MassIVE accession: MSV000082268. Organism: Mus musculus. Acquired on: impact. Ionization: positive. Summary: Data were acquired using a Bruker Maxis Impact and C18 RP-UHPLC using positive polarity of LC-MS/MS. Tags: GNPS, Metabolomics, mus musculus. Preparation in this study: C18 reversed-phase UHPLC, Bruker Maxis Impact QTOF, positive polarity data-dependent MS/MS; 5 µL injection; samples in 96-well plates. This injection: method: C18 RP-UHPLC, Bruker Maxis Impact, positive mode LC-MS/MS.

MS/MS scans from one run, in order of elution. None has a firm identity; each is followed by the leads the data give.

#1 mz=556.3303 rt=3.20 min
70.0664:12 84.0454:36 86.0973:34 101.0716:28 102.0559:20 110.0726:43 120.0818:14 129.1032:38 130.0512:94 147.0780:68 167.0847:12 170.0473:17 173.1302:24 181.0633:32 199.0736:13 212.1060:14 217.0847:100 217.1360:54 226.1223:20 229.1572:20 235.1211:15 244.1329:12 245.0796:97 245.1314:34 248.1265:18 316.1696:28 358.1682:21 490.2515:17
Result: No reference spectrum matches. No confident formula. Fragments with one fitting formula: 102.0559 C4H8NO2+, 101.0716 C4H9N2O+, 86.0973 C5H12N+, 84.0454 C4H6NO+. Possible markers: 86.0973 (leucine or isoleucine immonium), 84.0454 (glutamate or glutamine fragment).

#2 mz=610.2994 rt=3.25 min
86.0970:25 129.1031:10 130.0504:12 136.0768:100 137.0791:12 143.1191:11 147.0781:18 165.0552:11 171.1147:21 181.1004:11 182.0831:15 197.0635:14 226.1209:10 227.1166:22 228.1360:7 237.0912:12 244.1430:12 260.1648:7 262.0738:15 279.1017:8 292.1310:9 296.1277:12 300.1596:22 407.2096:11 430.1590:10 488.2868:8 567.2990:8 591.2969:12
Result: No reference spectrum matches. No confident formula. Fragments with one fitting formula: 130.0504 C5H8NO3+, 86.0970 C5H12N+. Possible markers: 86.0970 (leucine or isoleucine immonium).

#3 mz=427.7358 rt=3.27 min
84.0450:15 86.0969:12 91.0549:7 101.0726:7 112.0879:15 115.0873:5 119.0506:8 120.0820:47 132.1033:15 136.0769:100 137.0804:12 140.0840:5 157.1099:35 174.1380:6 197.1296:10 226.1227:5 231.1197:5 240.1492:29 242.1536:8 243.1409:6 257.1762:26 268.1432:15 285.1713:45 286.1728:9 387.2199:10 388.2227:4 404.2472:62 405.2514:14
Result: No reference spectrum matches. No confident formula. Fragments with one fitting formula: 115.0873 C5H11N2O+, 91.0549 C7H7+, 86.0969 C5H12N+, 84.0450 C4H6NO+.

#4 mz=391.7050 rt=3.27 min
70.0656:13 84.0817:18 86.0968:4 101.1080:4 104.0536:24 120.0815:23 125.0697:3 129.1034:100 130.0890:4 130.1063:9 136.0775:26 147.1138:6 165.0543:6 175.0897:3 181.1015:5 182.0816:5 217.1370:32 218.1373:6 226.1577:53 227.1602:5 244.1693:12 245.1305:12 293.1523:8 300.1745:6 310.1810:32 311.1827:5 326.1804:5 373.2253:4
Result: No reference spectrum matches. No confident formula. Fragments with one fitting formula: 120.0815 C8H10N+, 84.0817 C5H10N+, 70.0656 C4H8N+. Possible markers: 120.0815 (phenylalanine immonium), 84.0817 (lysine or pipecolate immonium).

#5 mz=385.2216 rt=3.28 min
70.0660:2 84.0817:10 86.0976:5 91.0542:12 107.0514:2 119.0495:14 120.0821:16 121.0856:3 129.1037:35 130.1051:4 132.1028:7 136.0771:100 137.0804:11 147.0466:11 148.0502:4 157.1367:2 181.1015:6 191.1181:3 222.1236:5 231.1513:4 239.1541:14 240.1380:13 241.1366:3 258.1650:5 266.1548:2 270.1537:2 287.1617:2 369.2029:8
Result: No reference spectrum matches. No confident formula. Fragments with one fitting formula: 132.1028 C6H14NO2+, 91.0542 C7H7+, 84.0817 C5H10N+.

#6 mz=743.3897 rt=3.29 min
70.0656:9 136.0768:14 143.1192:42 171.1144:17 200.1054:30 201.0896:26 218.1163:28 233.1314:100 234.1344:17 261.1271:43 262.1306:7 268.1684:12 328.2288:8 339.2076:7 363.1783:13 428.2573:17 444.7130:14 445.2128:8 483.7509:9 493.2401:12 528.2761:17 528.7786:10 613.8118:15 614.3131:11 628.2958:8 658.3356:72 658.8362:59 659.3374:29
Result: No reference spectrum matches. No confident formula. Fragments with one fitting formula: 70.0656 C4H8N+.

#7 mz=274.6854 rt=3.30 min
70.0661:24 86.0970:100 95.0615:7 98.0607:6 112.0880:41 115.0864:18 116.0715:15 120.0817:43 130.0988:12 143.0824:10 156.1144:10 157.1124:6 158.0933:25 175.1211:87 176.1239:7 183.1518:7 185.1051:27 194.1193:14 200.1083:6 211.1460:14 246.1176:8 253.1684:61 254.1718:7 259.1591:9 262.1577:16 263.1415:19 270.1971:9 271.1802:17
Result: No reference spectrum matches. No confident formula.

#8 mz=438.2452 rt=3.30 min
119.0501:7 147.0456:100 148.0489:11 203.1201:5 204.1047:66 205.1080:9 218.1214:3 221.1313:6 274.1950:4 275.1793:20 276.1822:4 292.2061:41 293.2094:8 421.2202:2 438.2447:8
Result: Ion formula C21H33N4O6+; adduct and structure open. What was isolated is the M+1 isotope of that ion.

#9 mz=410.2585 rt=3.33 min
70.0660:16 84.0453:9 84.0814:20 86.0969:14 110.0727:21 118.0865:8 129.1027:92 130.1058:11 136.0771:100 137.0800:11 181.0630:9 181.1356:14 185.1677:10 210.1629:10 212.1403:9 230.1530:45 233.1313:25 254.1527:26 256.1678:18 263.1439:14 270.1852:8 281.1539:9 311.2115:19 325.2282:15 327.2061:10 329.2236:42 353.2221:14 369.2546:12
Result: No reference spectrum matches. No confident formula. Fragments with one fitting formula: 118.0865 C5H12NO2+, 86.0969 C5H12N+, 84.0814 C5H10N+, 84.0453 C4H6NO+, 70.0660 C4H8N+. Possible markers: 84.0814 (lysine or pipecolate immonium), 70.0660 (proline immonium).

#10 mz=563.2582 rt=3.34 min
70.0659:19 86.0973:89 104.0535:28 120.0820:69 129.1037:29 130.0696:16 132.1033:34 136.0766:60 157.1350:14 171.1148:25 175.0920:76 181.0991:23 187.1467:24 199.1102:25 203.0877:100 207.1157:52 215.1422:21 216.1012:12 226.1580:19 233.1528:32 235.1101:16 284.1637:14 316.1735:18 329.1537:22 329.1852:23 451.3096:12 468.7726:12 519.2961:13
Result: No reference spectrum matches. No confident formula. Fragments with one fitting formula: 136.0766 C8H10NO+, 86.0973 C5H12N+, 70.0659 C4H8N+. Possible markers: 136.0766 (tyrosine immonium), 86.0973 (leucine or isoleucine immonium), 70.0659 (proline immonium).

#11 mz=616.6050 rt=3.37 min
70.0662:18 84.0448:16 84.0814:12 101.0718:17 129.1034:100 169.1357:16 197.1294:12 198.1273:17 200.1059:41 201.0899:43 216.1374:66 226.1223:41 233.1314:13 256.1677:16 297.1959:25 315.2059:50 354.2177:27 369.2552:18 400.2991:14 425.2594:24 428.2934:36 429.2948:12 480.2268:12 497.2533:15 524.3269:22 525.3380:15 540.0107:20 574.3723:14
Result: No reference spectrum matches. No confident formula. Fragments with one fitting formula: 101.0718 C4H9N2O+, 84.0814 C5H10N+, 84.0448 C4H6NO+. Possible markers: 84.0448 (glutamate or glutamine fragment).

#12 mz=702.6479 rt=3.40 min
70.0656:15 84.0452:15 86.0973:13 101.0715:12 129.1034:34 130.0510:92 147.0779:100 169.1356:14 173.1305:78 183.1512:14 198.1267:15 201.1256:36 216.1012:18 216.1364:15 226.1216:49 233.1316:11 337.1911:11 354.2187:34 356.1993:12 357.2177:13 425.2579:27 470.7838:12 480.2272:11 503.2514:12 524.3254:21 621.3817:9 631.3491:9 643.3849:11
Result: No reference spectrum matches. No confident formula. Fragments with one fitting formula: 101.0715 C4H9N2O+, 86.0973 C5H12N+, 84.0452 C4H6NO+, 70.0656 C4H8N+. Possible markers: 84.0452 (glutamate or glutamine fragment), 70.0656 (proline immonium).

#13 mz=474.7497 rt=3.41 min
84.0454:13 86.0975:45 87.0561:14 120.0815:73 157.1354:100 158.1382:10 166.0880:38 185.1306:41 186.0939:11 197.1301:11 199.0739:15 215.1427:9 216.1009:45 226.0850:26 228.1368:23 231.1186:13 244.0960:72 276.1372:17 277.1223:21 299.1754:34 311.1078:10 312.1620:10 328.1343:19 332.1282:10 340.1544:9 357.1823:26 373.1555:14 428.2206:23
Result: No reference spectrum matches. No confident formula. Fragments with one fitting formula: 120.0815 C8H10N+, 87.0561 C3H7N2O+. Possible markers: 120.0815 (phenylalanine immonium).

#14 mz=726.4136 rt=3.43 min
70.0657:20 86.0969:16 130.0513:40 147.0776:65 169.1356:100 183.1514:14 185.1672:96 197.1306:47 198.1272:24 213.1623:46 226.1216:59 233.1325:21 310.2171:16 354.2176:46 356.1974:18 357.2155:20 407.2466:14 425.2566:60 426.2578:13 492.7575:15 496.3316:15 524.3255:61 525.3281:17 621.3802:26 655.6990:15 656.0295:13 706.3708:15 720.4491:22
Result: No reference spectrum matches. No confident formula. Fragments with one fitting formula: 86.0969 C5H12N+, 70.0657 C4H8N+. Possible markers: 86.0969 (leucine or isoleucine immonium), 70.0657 (proline immonium).

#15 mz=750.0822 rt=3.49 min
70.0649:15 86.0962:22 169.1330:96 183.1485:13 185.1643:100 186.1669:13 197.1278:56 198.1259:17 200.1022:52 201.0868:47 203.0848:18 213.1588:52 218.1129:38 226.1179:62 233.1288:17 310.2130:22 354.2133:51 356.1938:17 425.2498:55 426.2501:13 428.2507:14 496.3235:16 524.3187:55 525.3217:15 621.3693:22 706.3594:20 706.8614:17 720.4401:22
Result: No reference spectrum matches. No confident formula. Fragments with one fitting formula: 86.0962 C5H12N+, 70.0649 C4H8N+. Possible markers: 86.0962 (leucine or isoleucine immonium).
